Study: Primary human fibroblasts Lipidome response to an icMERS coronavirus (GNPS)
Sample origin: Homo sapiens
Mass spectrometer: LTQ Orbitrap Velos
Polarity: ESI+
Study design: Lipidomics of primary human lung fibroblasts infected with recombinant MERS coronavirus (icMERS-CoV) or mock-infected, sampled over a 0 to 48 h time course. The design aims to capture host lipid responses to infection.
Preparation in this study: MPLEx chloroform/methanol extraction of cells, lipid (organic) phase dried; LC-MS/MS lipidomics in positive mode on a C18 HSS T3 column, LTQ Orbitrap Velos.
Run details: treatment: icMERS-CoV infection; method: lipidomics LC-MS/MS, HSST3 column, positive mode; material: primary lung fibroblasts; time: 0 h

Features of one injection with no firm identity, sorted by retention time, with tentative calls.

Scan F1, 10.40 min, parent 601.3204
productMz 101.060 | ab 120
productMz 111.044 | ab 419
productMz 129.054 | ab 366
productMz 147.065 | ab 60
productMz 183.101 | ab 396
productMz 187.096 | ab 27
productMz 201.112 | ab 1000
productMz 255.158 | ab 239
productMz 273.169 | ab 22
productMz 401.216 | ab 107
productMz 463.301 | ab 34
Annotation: Likely (AA-BD)3 cyclic, O=C1CCCCC(=O)OCCCCOC(=O)CCCCC(=O)OCCCCOC(=O)CCCCC(=O)OCCCCO1 or a close isomer (C30H48O12, [M+H]+). Likely class: Carboxylic acids and derivatives. Estimated probability 0.77.
Candidates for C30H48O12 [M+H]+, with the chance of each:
0.40 (AA-BD)3 cyclic, O=C1CCCCC(=O)OCCCCOC(=O)CCCCC(=O)OCCCCOC(=O)CCCCC(=O)OCCCCO1
0.60 other
Peaks:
401.216 C20H33O8+
255.158 C14H23O4+
201.112 C10H17O4+
183.101 C10H15O3+
147.065 C6H11O4+
129.054 C6H9O3+
111.044 C6H7O2+
101.060 C5H9O2+

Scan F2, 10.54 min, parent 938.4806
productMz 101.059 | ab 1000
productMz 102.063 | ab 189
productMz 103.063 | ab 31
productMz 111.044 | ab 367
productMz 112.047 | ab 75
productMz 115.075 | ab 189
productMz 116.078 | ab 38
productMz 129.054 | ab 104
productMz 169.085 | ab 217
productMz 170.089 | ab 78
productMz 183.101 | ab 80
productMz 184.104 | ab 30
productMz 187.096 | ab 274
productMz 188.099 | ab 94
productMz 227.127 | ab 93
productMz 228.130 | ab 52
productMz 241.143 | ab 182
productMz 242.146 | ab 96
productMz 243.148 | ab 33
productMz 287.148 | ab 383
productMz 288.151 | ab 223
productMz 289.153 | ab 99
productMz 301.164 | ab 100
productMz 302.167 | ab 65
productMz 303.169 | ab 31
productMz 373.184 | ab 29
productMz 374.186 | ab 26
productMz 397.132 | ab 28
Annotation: Fragments with one fitting formula: 129.054 C6H9O3+, 115.075 C6H11O2+, 111.044 C6H7O2+, 101.059 C5H9O2+.

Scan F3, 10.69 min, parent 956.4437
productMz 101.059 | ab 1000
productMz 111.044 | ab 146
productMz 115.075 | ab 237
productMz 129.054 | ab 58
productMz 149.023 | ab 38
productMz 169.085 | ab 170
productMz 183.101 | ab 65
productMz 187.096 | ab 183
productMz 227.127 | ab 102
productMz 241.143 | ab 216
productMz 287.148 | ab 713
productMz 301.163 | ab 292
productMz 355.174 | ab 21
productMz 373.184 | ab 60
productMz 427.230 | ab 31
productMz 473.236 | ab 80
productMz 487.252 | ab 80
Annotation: Fragments with one fitting formula: 129.054 C6H9O3+, 115.075 C6H11O2+, 111.044 C6H7O2+, 101.059 C5H9O2+.

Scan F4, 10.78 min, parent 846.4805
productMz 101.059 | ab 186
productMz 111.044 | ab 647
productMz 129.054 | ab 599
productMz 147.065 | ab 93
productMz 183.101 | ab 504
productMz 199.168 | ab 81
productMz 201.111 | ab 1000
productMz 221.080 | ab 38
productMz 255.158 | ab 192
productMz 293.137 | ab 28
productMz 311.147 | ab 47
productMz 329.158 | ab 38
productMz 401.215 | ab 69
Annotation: Ion formula probably C42H72NO16+. Estimated probability 0.75.
Peaks:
401.215 C20H33O8+
255.158 C14H23O4+
201.111 C10H17O4+
199.168 C12H23O2+
183.101 C10H15O3+
147.065 C6H11O4+
129.054 C6H9O3+
111.044 C6H7O2+
101.059 C5H9O2+

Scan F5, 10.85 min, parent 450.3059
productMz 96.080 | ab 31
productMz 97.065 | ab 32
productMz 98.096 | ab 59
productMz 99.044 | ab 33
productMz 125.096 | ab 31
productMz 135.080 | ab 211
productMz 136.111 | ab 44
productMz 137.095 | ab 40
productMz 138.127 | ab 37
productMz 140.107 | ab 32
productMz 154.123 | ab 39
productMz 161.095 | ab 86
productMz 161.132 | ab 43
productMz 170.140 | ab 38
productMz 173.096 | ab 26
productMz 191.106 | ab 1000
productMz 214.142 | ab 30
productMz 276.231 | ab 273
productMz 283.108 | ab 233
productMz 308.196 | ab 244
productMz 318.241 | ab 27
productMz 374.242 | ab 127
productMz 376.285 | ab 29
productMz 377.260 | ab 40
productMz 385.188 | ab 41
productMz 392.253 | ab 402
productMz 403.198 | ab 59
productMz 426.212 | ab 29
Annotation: Fragments with one fitting formula: 135.080 C9H11O+, 98.096 C6H12N+.

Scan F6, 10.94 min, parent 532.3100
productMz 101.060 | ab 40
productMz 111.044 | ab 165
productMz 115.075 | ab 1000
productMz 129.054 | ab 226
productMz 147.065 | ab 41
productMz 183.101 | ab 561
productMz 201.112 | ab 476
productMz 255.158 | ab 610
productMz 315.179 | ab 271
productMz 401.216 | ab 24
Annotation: Ranked ion formulas (unconfirmed): C26H46NO10+ (100% of fragment height); C27H50NO5S2+ (100% of fragment height). Under C26H46NO10+: fragments: 315.179 C16H27O6+, 255.158 C14H23O4+, 201.112 C10H17O4+, 183.101 C10H15O3+, 147.065 C6H11O4+, 129.054 C6H9O3+, 115.075 C6H11O2+, 111.044 C6H7O2+, 101.060 C5H9O2+.

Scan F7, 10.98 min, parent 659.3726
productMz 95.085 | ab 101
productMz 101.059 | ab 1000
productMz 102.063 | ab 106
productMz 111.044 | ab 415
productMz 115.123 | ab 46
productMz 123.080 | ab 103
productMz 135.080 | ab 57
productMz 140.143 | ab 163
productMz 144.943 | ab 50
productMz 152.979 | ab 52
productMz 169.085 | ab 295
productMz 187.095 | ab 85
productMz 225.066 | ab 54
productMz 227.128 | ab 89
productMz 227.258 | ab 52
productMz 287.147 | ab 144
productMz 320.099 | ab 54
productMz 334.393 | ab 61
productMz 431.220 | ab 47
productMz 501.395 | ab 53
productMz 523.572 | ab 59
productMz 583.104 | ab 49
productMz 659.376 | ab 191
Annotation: Fragments with one fitting formula: 140.143 C9H18N+, 123.080 C8H11O+, 111.044 C6H7O2+, 101.059 C5H9O2+, 95.085 C7H11+.

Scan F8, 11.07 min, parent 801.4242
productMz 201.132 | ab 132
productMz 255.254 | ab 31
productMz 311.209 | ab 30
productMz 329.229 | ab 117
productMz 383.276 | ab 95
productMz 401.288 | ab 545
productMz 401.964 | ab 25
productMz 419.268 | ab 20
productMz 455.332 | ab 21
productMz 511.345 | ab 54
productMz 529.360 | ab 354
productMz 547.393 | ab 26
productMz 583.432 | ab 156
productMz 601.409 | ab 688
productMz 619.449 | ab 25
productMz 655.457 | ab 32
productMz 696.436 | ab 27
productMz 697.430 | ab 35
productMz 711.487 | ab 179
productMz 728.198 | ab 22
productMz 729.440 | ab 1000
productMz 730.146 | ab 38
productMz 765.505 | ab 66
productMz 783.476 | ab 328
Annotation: Ion formula probably C40H65O16+. This scan alone may not settle the call. Estimated probability 0.81.
Candidates, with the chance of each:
0.12 (AA-BD)2 cylic, O=C1CCCCC(=O)OCCCCOC(=O)CCCCC(=O)OCCCCO1 as [2M+H]+
0.08 O=C1CCCCC(=O)OCCCCOC(=O)CCCCC(=O)OCCCCOC(=O)CCCCC(=O)OCCCCOC(=O)CCCCC(=O)OCCCCO1 as [M+H]+
0.80 other
Peaks:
729.440 C38H65O13+ loss of C2O3
601.409 C36H57O7+
583.432 C37H59O5+
511.345 C25H51O10+
401.288 C22H41O6+

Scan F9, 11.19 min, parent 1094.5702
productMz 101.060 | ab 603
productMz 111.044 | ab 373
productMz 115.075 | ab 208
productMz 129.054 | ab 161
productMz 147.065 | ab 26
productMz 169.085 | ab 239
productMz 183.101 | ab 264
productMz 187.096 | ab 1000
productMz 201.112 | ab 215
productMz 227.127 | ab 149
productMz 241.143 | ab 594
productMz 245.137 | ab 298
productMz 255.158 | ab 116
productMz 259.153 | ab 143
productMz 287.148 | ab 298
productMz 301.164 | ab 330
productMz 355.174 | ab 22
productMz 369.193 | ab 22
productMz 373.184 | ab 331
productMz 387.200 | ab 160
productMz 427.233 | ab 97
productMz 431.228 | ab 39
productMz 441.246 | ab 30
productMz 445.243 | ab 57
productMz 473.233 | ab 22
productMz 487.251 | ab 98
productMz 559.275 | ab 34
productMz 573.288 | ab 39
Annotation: C52H88NO23+; most likely C52H84O23 as [M+NH4]+. No structure assigned. Estimated probability 0.79.
Peaks:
487.251 C24H39O10+
445.243 C22H37O9+
427.233 C22H35O8+
387.200 C19H31O8+
373.184 C18H29O8+
301.164 C15H25O6+
287.148 C14H23O6+
259.153 C13H23O5+
255.158 C14H23O4+
245.137 C12H21O5+
241.143 C13H21O4+
227.127 C12H19O4+
201.112 C10H17O4+
187.096 C9H15O4+
183.101 C10H15O3+
169.085 C9H13O3+
129.054 C6H9O3+
115.075 C6H11O2+
111.044 C6H7O2+
101.060 C5H9O2+

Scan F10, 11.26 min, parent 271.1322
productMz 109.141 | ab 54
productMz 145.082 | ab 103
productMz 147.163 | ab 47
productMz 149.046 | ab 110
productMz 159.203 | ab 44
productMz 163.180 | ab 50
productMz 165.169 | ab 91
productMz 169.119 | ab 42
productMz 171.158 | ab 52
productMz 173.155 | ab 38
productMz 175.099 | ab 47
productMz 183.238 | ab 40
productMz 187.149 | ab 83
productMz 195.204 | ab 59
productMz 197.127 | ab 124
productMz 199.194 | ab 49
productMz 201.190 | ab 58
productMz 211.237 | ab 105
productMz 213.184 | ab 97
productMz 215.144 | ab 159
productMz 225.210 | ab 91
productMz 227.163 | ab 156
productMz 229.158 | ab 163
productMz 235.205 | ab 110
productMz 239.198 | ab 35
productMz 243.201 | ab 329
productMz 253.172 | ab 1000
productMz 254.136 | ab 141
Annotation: Ion formula C17H19O3+; adduct and structure open. This scan alone may not settle the call. Much of the strong signal is not assigned to this ion.

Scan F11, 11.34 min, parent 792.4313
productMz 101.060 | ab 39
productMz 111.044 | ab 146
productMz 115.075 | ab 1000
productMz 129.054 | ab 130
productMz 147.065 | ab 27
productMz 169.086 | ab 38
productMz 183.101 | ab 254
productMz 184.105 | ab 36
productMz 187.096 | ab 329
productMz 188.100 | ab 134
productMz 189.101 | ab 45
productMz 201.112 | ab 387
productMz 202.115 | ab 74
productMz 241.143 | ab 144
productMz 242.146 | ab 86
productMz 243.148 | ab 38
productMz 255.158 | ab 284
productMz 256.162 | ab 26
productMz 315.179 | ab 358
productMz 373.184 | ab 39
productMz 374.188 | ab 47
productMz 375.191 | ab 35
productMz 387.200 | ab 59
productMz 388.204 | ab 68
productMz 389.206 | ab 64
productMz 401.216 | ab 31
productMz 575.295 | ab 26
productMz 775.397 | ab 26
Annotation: Fragments with one fitting formula: 129.054 C6H9O3+, 115.075 C6H11O2+, 111.044 C6H7O2+.

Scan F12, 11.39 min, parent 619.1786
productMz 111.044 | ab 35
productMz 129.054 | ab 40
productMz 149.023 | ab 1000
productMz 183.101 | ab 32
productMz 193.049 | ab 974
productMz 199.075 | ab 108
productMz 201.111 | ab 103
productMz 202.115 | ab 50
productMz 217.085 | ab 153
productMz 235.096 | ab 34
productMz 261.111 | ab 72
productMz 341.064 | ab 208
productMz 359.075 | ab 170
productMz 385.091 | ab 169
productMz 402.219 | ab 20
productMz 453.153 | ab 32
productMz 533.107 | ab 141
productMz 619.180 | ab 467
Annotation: Ranked ion formulas (unconfirmed): C33H31O12+ (93% of fragment height). Top candidate: [M+H]+ of C33H30O12. Under C33H31O12+: fragment formulas: 533.107 C28H21O11+, 385.091 C20H17O8+, 359.075 C18H15O8+, 341.064 C18H13O7+, 261.111 C15H17O4+, 217.085 C13H13O3+, 201.111 C10H17O4+, 199.075 C13H11O2+, 193.049 C10H9O4+, 149.023 C8H5O3+, 129.054 C6H9O3+.

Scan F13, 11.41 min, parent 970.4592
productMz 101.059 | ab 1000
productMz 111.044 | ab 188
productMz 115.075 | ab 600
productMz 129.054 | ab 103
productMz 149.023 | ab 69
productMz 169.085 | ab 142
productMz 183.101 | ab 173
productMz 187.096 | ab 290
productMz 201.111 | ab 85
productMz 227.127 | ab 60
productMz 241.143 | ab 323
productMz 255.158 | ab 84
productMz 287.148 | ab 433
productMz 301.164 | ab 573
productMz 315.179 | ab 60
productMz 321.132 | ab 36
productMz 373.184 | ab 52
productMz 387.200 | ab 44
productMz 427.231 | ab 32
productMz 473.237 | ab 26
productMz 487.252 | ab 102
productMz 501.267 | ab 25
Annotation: Fragments with one fitting formula: 129.054 C6H9O3+, 115.075 C6H11O2+, 111.044 C6H7O2+, 101.059 C5H9O2+.

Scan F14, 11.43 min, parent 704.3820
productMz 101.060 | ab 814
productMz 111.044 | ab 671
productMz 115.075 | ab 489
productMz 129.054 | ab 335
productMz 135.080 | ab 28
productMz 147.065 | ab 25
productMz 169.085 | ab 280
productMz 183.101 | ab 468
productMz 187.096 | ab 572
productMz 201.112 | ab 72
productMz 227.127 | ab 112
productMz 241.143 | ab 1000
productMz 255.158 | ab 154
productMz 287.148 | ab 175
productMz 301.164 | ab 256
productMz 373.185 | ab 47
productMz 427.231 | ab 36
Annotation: Ranked ion formulas (unconfirmed): C34H58NO14+ (100% of fragment height). Top candidate: [M+NH4]+ of C34H54O14. Under C34H58NO14+: fragments: 373.185 C18H29O8+, 301.164 C15H25O6+, 287.148 C14H23O6+, 255.158 C14H23O4+, 241.143 C13H21O4+, 227.127 C12H19O4+, 201.112 C10H17O4+, 187.096 C9H15O4+, 183.101 C10H15O3+, 169.085 C9H13O3+, 129.054 C6H9O3+, 115.075 C6H11O2+, 111.044 C6H7O2+, 101.060 C5H9O2+.

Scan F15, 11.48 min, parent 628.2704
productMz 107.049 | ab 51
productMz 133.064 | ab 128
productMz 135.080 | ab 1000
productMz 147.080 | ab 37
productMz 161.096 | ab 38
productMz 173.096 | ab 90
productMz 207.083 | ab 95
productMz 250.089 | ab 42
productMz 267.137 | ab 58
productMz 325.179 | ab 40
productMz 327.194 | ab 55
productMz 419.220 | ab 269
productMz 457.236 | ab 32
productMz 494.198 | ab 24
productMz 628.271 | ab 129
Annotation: Fragments with one fitting formula: 135.080 C9H11O+, 107.049 C7H7O+. Ranked ion formulas (unconfirmed): C31H43NNaO11+ (93% of fragment height).

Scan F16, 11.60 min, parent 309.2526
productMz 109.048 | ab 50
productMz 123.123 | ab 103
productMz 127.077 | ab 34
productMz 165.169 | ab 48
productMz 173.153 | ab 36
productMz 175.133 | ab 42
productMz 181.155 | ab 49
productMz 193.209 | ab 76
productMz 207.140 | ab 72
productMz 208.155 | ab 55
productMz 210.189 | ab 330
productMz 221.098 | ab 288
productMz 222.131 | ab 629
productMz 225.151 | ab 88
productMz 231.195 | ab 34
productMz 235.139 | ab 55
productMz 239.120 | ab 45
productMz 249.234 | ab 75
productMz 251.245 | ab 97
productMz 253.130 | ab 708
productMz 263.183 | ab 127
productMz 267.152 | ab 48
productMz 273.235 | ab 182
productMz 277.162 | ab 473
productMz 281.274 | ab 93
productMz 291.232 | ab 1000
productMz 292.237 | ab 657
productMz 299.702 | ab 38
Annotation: Ion formula C18H33N2O2+; adduct and structure open. This scan alone may not settle the call. Much of the strong signal is not assigned to this ion.

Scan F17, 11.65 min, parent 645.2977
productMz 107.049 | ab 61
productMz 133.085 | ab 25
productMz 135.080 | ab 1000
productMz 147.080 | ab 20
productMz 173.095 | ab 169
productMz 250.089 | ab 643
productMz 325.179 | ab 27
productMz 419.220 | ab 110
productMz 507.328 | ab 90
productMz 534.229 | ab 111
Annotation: Fragments with one fitting formula: 135.080 C9H11O+, 107.049 C7H7O+.

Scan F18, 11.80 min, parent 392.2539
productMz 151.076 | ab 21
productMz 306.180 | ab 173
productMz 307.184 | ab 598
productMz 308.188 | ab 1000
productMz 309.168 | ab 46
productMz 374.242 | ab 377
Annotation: C21H34N3O4+; most likely C21H33N3O4 as [M+H]+. No structure assigned. This scan alone may not settle the call. Estimated probability 0.77.
Peaks:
374.242 C21H32N3O3+ loss of H2O
308.188 C20H24N2O+•
306.180 C16H24N3O3+ loss of C5H10O

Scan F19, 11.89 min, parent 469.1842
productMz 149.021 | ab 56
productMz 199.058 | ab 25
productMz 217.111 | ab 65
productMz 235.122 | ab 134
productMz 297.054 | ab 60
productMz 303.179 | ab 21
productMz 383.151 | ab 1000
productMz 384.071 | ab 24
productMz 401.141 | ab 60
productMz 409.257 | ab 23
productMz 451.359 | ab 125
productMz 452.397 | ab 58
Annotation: Ion formula probably C26H29O8+. This ion alone may not settle the call.
